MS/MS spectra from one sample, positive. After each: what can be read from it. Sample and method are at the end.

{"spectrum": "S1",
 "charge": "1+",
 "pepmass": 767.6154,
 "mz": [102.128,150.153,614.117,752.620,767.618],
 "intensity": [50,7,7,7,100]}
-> Ion formula C47H84NaO6+; adduct and structure open. This ion alone may not settle the call. The spectrum may be mixed. Elutes at 19.8 min. Collision energy 30.

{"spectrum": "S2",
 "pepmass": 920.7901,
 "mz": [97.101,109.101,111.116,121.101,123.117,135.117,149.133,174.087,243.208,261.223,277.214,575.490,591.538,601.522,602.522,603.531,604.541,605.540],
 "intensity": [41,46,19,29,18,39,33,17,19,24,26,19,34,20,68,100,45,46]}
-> Low-mass fragments fit 174.087 C6H12N3O3+, 121.101 C9H13+, 111.116 C8H15+, 109.101 C8H13+, 97.101 C7H13+. The spectrum may be mixed. Elutes at 19.7 min. Collision energy 30.

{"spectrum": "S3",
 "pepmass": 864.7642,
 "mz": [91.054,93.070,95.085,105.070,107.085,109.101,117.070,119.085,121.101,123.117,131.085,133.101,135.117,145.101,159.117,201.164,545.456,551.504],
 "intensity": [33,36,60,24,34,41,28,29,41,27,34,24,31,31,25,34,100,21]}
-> Low-mass fragments fit 159.117 C12H15+, 145.101 C11H13+, 135.117 C10H15+, 133.101 C10H13+, 131.085 C10H11+, 123.117 C9H15+, 121.101 C9H13+, 119.085 C9H11+, 117.070 C9H9+, 109.101 C8H13+, 107.085 C8H11+, 105.070 C8H9+, 95.085 C7H11+, 93.070 C7H9+, 91.054 C7H7+. Commonly read as 91.054 (benzyl or tropylium), though other structures fit. The spectrum may be mixed. Elutes at 19.7 min. Collision energy 30.

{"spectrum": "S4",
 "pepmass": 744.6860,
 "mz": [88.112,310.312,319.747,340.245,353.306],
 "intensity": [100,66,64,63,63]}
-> Best ion formula, uncertain: C48H90NO4+. A better scan would help confirm this. Elutes at 19.8 min. Collision energy 30.

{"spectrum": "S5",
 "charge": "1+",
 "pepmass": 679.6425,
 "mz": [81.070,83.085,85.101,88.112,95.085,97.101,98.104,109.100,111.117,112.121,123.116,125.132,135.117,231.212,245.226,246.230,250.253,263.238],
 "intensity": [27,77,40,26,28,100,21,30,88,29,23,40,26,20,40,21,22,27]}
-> Best ion formula, uncertain: C43H84NO4+. What was isolated is the M+1 isotope of that ion. Elutes at 19.8 min. Collision energy 30.

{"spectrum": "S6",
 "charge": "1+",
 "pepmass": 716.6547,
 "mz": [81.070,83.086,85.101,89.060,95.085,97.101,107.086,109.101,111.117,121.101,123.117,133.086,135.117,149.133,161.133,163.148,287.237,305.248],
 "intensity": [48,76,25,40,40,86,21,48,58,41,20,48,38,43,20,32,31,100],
 "ann": ["C6H9+","C6H11+","C6H13+","","C7H11+","C7H13+","C8H11+","C8H13+","C8H15+","C9H13+","C9H15+","","C10H15+","C11H17+","C12H17+","C12H19+","C20H31O+",""]}
-> Best ion formula, uncertain: C46H86NO4+. Elutes at 19.7 min. Collision energy 30.
Chance of each structure for C46H82O4 [M+NH4]+: CCCCCC=CCC=CCC=CCC=CCCCC(=O)OC(CCCCCCCCCCCCCCCCC)CCCCCCCC(=O)O (in silico) (0.11) | 10-[(Z)-hexacos-15-enoyl]oxyicosa-11,14,17-trienoic acid, CCC=CCC=CCC=CC(CCCCCCCCC(=O)O)OC(=O)CCCCCCCCCCCCCC=CCCCCCCCCCC (0.04) | none of these (0.85)

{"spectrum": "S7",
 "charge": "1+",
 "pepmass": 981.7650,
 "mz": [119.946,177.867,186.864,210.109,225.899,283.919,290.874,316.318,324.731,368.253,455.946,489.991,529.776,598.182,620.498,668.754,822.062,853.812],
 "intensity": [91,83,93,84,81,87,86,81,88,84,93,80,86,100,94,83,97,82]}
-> Best ion formula, uncertain: C63H101N2O6+. This ion alone may not settle the call. Much of the strong signal is not assigned to this ion. Elutes at 19.7 min. Collision energy 30.

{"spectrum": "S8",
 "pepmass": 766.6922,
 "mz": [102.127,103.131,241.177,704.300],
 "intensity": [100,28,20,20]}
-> Best ion formula, uncertain: C47H92NO6+. Elutes at 19.8 min. Collision energy 30.

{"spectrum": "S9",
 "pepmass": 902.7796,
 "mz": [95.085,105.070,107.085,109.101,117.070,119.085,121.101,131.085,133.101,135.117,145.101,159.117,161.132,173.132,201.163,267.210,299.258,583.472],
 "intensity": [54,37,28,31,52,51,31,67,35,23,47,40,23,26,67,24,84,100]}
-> Low-mass fragments fit 173.132 C13H17+, 161.132 C12H17+, 159.117 C12H15+, 145.101 C11H13+, 135.117 C10H15+, 133.101 C10H13+, 131.085 C10H11+, 121.101 C9H13+, 119.085 C9H11+, 117.070 C9H9+, 109.101 C8H13+, 107.085 C8H11+, 105.070 C8H9+, 95.085 C7H11+. The spectrum may be mixed. Elutes at 19.8 min. Collision energy 30.

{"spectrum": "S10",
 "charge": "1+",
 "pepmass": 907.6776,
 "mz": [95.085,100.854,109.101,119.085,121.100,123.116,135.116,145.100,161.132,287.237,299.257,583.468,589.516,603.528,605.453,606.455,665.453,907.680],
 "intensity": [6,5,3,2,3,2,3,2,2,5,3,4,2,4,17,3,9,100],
 "ann": ["C7H11+","","C8H13+","C9H11+","C9H13+","C9H15+","C10H15+","C11H13+","C12H17+","","C18H35O3+","C36H64NaO4+","C36H70NaO4+","","C38H62NaO4+","","C43H62NaO4+","C58H92NaO6+ precursor"]}
-> Best ion formula, uncertain: C58H92NaO6+. Elutes at 19.8 min. Collision energy 30.

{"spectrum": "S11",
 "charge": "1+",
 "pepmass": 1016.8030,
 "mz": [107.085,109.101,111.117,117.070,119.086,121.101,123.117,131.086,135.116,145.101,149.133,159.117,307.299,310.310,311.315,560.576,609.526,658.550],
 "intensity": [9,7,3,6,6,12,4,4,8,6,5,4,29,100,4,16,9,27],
 "ann": ["C8H11+","C8H13+","","C9H9+","C9H11+","C9H13+","","C10H11+","C10H15+","C11H13+","C11H17+","","C21H39O+","C20H40NO+","","C38H74NO+","","C38H77NO5P+"]}
-> Best ion formula, uncertain: C61H111NO8P+. Elutes at 19.8 min. Collision energy 30.
Chance of each structure for C61H110NO8P [M+H]+: CCC=CCC=CCC=CCC=CCC=CCCCC(=O)OC(COCCCCCCCCCCCCC=CCCCC)COP(=O)(O)OCCNC(=O)CCCCCCCCCCCCCCCCC (0.17) | CCC=CCC=CCC=CCC=CCC=CCC=CCCC(=O)OC(COCCCCCCCCCCCCCCCC)COP(=O)(O)OCCNC(=O)CCCCCCCCCCCCCCCCC (0.04) | none of these (0.79)

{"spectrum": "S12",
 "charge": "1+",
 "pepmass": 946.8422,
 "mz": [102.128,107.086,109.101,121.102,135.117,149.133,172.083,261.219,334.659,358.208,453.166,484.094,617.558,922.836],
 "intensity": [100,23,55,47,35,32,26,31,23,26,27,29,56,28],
 "ann": ["","C8H11+","C8H13+","C9H13+","C10H15+","C11H17+","","","","","","","",""]}
-> Best ion formula, uncertain: C59H112NO7+. Elutes at 19.8 min. Collision energy 30.

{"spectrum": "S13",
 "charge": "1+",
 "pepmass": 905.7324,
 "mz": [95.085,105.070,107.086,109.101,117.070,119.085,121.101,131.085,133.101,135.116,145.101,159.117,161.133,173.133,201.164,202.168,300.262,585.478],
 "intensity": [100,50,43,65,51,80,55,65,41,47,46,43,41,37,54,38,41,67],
 "ann": ["C7H11+","C8H9+","C8H11+","C8H13+","C9H9+","C9H11+","C9H13+","C10H11+","C10H13+","C10H15+","C11H13+","C12H15+","C12H17+","C13H17+","C15H21+","","","C40H61N2O+"]}
-> Best ion formula, uncertain: C57H97N2O6+. This ion alone may not settle the call. Elutes at 19.8 min. Collision energy 30.

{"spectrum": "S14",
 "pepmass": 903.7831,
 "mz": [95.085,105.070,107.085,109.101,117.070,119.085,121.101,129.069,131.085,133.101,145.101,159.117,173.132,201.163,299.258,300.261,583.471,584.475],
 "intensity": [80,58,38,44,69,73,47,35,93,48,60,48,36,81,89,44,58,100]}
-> Best ion formula, uncertain: C56H104NO7+. Class: Glycerolipids. What was isolated is the M+1 isotope of that ion. The spectrum may be mixed. Elutes at 19.8 min. Collision energy 30.

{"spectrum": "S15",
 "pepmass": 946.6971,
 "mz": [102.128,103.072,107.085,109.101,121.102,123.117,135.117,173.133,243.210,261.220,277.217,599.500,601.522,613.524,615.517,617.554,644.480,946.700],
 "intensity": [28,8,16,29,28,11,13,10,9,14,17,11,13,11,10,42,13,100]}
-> Ion formula C61H94NaO6+; adduct and structure open. Class: Glycerolipids. What was isolated is the M+1 isotope of that ion. The spectrum may be mixed. Elutes at 19.7 min. Collision energy 30.

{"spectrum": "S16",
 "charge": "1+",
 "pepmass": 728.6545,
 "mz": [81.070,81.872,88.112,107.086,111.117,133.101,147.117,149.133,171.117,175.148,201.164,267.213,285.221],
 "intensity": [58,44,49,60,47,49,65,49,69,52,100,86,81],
 "ann": ["C6H9+","","","C8H11+","C8H15+","C10H13+","C11H15+","C11H17+","C13H15+","C13H19+","C15H21+","","C20H29O+"]}
-> Best ion formula, uncertain: C47H86NO4+. A better scan would help confirm this. Elutes at 19.8 min. Collision energy 30.

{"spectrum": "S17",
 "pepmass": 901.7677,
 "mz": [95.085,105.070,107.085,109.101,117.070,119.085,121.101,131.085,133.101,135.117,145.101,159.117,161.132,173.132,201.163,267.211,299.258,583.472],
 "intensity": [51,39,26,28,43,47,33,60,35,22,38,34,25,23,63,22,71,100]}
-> Best ion formula, uncertain: C56H102NO7+. Elutes at 19.8 min. Collision energy 30.

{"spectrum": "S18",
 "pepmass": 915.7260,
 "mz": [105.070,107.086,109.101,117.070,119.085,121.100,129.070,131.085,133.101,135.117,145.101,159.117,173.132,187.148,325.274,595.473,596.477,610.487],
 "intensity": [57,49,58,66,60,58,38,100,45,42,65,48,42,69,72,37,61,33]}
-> Ion formula C59H96NO6+; adduct and structure open. Class: Glycerolipids. What was isolated is the M+1 isotope of that ion. Elutes at 19.7 min. Collision energy 30.

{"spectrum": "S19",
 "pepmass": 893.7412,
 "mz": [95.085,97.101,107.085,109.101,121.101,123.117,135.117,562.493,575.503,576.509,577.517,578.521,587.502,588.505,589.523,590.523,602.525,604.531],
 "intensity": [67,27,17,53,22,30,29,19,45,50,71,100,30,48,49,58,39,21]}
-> Best ion formula, uncertain: C57H98NO6+. What was isolated is the M+1 isotope of that ion. The spectrum may be mixed. Elutes at 19.8 min. Collision energy 30.

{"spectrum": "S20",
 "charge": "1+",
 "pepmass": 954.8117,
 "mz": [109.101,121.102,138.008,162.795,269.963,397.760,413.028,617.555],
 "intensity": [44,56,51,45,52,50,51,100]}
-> Best ion formula, uncertain: C60H108NO7+. Elutes at 19.7 min. Collision energy 30.

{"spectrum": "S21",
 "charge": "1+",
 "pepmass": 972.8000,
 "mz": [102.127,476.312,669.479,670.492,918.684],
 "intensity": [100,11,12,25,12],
 "ann": ["","C28H44O6+•","","C45H66O4+•",""]}
-> Best ion formula, uncertain: C63H106NO6+. Elutes at 19.8 min. Collision energy 30.

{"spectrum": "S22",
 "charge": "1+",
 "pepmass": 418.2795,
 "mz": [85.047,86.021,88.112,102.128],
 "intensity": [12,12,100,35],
 "ann": ["","","C5H14N+","C6H16N+"]}
-> Best ion formula, uncertain: C21H40NO7+. A better scan would help confirm this. Elutes at 19.8 min. Collision energy 30.

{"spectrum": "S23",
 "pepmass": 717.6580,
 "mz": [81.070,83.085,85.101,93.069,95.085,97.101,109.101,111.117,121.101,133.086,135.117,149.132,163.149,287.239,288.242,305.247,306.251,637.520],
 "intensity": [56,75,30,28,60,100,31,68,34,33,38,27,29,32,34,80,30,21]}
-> Low-mass fragments fit 149.132 C11H17+, 121.101 C9H13+, 111.117 C8H15+, 109.101 C8H13+, 97.101 C7H13+, 95.085 C7H11+, 85.101 C6H13+, 83.085 C6H11+, 81.070 C6H9+. The spectrum may be mixed. Elutes at 19.7 min. Collision energy 30.

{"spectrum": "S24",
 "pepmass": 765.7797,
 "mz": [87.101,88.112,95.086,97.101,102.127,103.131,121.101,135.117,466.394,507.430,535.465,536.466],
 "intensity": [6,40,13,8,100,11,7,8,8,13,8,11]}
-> Low-mass fragments fit 135.117 C10H15+, 121.101 C9H13+, 102.127 C6H16N+, 97.101 C7H13+, 95.086 C7H11+, 88.112 C5H14N+. The spectrum may be mixed. Elutes at 19.8 min. Collision energy 30.

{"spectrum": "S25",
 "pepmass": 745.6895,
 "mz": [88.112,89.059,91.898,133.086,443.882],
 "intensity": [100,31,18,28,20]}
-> Low-mass fragments fit 89.059 C4H9O2+, 88.112 C5H14N+. Commonly read as 89.059 (polyethylene glycol unit), though other structures fit. Elutes at 19.8 min. Collision energy 30.

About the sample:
Species: Caenorhabditis elegans
MS platform: Thermo Orbitrap ID-X Tribrid
Method: positive mode lipidomics, C18
Time: day 1 adult
Medium: NGM plates with OP50, 51 mM NaCl
Material: whole worms (day 1 adults)
Genotype: wild type
Sample metadata: sample source: C.Elegans tissue
Project: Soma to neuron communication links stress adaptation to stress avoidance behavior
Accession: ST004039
